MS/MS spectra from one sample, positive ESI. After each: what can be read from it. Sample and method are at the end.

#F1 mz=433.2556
tall (over 30%):
433.2555 [precursor]
medium (5 to 30%):
415.2450 [C23H36NaO5+ loss of H2O]
short (up to 5%):
51.0038, 135.1030, 137.8414, 392.7402, 416.2484
Annotation: Ion formula probably C23H38NaO6+. Estimated probability 0.84. Eluted at 3.1 min.

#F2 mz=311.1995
tall (over 30%):
85.0648 [C5H9O+], 311.2017 [precursor]
medium (5 to 30%):
72.0810, 103.0242, 105.0693 [C8H9+], 125.9874, 187.1131, 231.1371 [C15H19O2+ loss of C6H8], 264.8989, 302.9066
Annotation: Ion formula probably C21H27O2+. Estimated probability 0.71. Eluted at 2.7 min.

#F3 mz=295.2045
tall (over 30%):
295.2041 [precursor]
medium (5 to 30%):
83.0857 [C6H11+], 104.1279, 124.8639, 183.1171 [C14H15+], 251.1795 [C19H23+ loss of C2H4O], 277.1931
Annotation: Ion formula probably C21H27O+. May be an in-source fragment. Estimated probability 0.55. Eluted at 3.0 min.

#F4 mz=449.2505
tall (over 30%):
449.2503 [precursor]
medium (5 to 30%):
431.2404 [C23H36NaO6+ loss of H2O]
short (up to 5%):
95.9362
Annotation: Composition C23H38NaO7+; not identified further. A better scan would help confirm this. Estimated probability 0.94. Eluted at 2.7 min.

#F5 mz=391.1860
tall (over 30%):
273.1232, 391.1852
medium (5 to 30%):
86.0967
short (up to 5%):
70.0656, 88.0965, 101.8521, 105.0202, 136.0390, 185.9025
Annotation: Candidate ion formulas, none certain: C20H27N2O6+ (71% of fragment height). The first would be C20H26N2O6 as [M+H]+. Under C20H27N2O6+: fragment formulas: 273.1232 C15H17N2O3+, 136.0390 C7H6NO2+, 86.0967 C5H12N+, 70.0656 C4H8N+. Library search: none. Eluted at 2.7 min.

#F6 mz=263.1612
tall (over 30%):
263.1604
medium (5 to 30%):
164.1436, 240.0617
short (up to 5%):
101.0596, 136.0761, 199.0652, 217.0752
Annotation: Ion formula probably C14H24NaO3+. May be an in-source fragment. Eluted at 3.0 min.

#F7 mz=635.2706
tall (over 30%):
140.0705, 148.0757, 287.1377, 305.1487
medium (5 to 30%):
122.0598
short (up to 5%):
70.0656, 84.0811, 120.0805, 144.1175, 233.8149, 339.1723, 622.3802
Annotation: By mass alone: 140.0705 C7H10NO2+, 122.0598 C7H8NO+. Formula: undetermined. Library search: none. Eluted at 3.1 min.

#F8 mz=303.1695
tall (over 30%):
180.1016 [C10H14NO2+]
medium (5 to 30%):
124.0756 [C7H10NO+], 181.1063, 261.1581, 303.1695 [precursor]
short (up to 5%):
63.0401, 68.0064, 75.0628, 126.0914 [C7H12NO+], 128.8854, 213.2033, 291.1544
Annotation: Ion formula probably C17H23N2O3+. Estimated probability 0.53. Eluted at 3.2 min.

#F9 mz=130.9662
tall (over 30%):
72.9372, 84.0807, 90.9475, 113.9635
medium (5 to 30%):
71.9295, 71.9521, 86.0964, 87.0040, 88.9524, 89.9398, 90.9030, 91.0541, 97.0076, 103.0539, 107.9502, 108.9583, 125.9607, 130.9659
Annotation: Reads as inorganic or metal-containing ion. Estimated probability 0.80. Eluted at 3.1 min.

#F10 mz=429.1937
tall (over 30%):
429.1930 [precursor]
medium (5 to 30%):
81.0699 [C6H9+], 95.0854 [C7H11+], 107.0859 [C8H11+], 121.1016 [C9H13+], 133.1014 [C10H13+], 143.0854 [C11H11+], 145.1013 [C11H13+], 147.1171 [C11H15+], 159.1169 [C12H15+], 241.1926, 283.2055 [C20H27O+], 295.2056, 313.2157, 331.2258 [C21H31O3+ loss of H2O4S], 381.1711 [C20H29O5S+ loss of CH4O2], 393.1736 [C21H29O5S+ loss of 2 H2O], 411.1851
Annotation: Ion formula probably C21H33O7S+. A better scan would help confirm this. Estimated probability 0.78. Eluted at 2.8 min.

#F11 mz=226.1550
tall (over 30%):
84.0557 [C3H6N3+], 157.0601, 226.1547 [precursor]
medium (5 to 30%):
55.0547 [C4H7+], 82.0652 [C5H8N+], 101.0594 [C5H9O2+], 126.0547 [C6H8NO2+], 165.1018 [C9H13N2O+ loss of C2H7NO], 166.0861 [C9H12NO2+ loss of C2H8N2], 184.0964
short (up to 5%):
173.1068 [C11H13N2+ loss of 2 H2O + NH3]
Annotation: C11H20N3O2+; most likely C11H19N3O2 as [M+H]+. No structure assigned. A better scan would help confirm this. Estimated probability 0.75. Eluted at 2.8 min.

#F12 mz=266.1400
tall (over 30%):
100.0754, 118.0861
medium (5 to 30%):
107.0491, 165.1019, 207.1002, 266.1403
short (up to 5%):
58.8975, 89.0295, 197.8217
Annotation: By mass alone: 118.0861 C5H12NO2+, 107.0491 C7H7O+, 100.0754 C5H10NO+. Formula: undetermined. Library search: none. Eluted at 2.8 min.

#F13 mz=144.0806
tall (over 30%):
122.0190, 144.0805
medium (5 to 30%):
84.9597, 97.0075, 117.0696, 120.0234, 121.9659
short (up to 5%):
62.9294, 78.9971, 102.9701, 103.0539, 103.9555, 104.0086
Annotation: Composition C10H10N+; not identified further. Another ion of the same compound would help confirm this. Eluted at 3.2 min.

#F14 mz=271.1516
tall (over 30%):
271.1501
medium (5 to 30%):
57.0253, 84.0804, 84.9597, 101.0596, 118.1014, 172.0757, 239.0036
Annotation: Ion formula probably C17H20NO2+. What was isolated is the M+1 isotope of that ion. Estimated probability 0.50. Eluted at 2.8 min.

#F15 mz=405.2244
tall (over 30%):
405.2241 [precursor]
medium (5 to 30%):
387.2135 [C21H32NaO5+ loss of H2O]
short (up to 5%):
388.2159
Annotation: C21H34NaO6+; most likely C21H34O6 as [M+Na]+. No structure assigned. Estimated probability 0.98. Eluted at 2.9 min.
Chance of each structure for C21H34O6 [M+Na]+: Sarcostin, CC(O)C1(O)CCC2(O)C3(O)CC=C4CC(O)CCC4(C)C3CC(O)C12C 16%; CC(O)C1(O)CCC2(O)C3CC=C4CC(O)CCC4(C)C3C(O)C2(O)C1C 3%; other 81%

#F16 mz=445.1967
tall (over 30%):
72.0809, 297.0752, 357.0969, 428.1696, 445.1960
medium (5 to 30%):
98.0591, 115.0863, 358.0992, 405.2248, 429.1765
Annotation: Losses from the precursor: NH3 to 428.1696. Candidate ion formulas, none certain: C23H29N2O7+ (83% of fragment height); C19H30KN6O4+ (94% of fragment height). Under C23H29N2O7+: fragments: 428.1696 C23H26NO7+, 357.0969 C19H17O7+, 297.0752 C17H13O5+, 115.0863 C5H11N2O+, 98.0591 C5H8NO+, 72.0809 C4H10N+. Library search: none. Eluted at 2.8 min.

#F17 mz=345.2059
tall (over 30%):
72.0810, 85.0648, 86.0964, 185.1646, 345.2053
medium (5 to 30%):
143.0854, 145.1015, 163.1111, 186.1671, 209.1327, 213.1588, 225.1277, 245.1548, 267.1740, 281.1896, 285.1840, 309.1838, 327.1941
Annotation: Losses from the precursor: C2H4O2 to 285.1840, CH2O2 + H2O to 281.1896. By mass alone: 145.1015 C11H13+, 143.0854 C11H11+, 86.0964 C5H12N+, 85.0648 C5H9O+, 72.0810 C4H10N+. Often a marker: 86.0964 (leucine or isoleucine immonium); isomers are possible. Formula: undetermined. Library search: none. Eluted at 2.9 min.

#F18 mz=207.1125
tall (over 30%):
165.1021 [C9H13N2O+ loss of C2H2O], 207.1132 [precursor]
medium (5 to 30%):
84.9597
short (up to 5%):
76.0448, 125.9860, 143.9968, 149.0593, 166.1055, 189.1019 [C11H13N2O+ loss of H2O]
Annotation: C11H15N2O2+; most likely C11H14N2O2 as [M+H]+. No structure assigned. Estimated probability 0.72. Eluted at 2.9 min.

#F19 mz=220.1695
tall (over 30%):
220.1693 [precursor]
medium (5 to 30%):
176.1434 [C12H18N+ loss of C2H4O]
short (up to 5%):
90.9764, 132.1019, 156.9690, 176.1078, 199.0777
Annotation: C14H22NO+; most likely C14H21NO as [M+H]+. No structure assigned. A better scan would help confirm this. Estimated probability 0.76. Eluted at 3.1 min.

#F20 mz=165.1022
tall (over 30%):
136.0754 [C8H10NO+ loss of CH3N], 142.9666, 165.1024 [precursor]
medium (5 to 30%):
107.0033, 120.0809 [C8H10N+ loss of CH3NO], 137.0790
short (up to 5%):
50.0051, 53.0720
Annotation: Ion formula probably C9H13N2O+. Estimated probability 0.87. Eluted at 2.9 min.
Chance of each structure for C9H12N2O [M+H]+: NC(=O)C(N)Cc1ccccc1 21%; Kynuramine, NCCC(=O)c1ccccc1N 5%; other 74%

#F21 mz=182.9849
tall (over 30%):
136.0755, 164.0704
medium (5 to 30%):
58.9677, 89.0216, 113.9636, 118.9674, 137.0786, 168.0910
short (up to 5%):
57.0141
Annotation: Reads as inorganic or metal-containing ion. A better scan would help confirm this. Estimated probability 0.78. Eluted at 3.1 min.

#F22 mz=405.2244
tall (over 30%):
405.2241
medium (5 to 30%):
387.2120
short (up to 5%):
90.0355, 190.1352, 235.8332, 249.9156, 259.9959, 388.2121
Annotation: Ion formula probably C21H34NaO6+. Eluted at 3.1 min.

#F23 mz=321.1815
tall (over 30%):
196.0963 [C10H14NO3+]
medium (5 to 30%):
55.0546 [C4H7+], 83.0856 [C6H11+], 108.0802 [C7H10N+], 126.0909 [C7H12NO+], 136.0756 [C8H10NO+], 178.0859 [C10H12NO2+], 233.1649 [C14H21N2O+ loss of C3H4O3], 261.1588 [C15H21N2O2+ loss of C2H4O2], 303.1691 [C17H23N2O3+ loss of H2O], 321.1804 [precursor]
short (up to 5%):
58.0260
Annotation: Ion formula probably C17H25N2O4+. Estimated probability 0.81. Eluted at 3.1 min.

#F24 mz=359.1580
tall (over 30%):
86.0964 [C5H12N+], 204.0628 [C9H11NNaO3+], 359.1566 [precursor]
medium (5 to 30%):
146.0571 [C7H9NNaO+], 165.7946, 199.1808, 206.0428 [C8H9NNaO4+]
Annotation: C17H24N2NaO5+; most likely C17H24N2O5 as [M+Na]+. No structure assigned. A better scan would help confirm this. Estimated probability 0.71. Eluted at 3.2 min.

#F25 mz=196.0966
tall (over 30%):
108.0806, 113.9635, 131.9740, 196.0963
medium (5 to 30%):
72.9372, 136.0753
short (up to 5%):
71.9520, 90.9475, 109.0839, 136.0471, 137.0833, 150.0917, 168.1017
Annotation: Composition C10H14NO3+; not identified further. A better scan would help confirm this. Eluted at 3.1 min.

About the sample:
Source: Rattus
Acquired on: Q Exactive
Study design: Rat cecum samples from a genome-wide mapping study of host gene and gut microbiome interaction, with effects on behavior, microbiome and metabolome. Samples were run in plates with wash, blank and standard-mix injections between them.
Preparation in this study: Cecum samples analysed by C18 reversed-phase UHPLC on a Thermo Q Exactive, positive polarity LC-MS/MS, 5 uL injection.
Material: cecum
Method: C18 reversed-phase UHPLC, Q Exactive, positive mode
Dataset: SEED - Rat Cecum
